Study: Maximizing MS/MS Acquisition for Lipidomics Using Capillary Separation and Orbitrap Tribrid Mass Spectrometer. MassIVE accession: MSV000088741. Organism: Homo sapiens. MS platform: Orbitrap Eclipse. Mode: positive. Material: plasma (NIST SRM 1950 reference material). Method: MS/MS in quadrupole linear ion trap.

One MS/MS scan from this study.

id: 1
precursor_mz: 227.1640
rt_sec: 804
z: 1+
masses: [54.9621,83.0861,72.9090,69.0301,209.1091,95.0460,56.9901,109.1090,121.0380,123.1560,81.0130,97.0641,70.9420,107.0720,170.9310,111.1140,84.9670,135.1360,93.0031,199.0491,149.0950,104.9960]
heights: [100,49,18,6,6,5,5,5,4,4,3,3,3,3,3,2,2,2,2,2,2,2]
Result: Ion formula probably C13H23O3+. Much of the strong signal is not assigned to this ion.
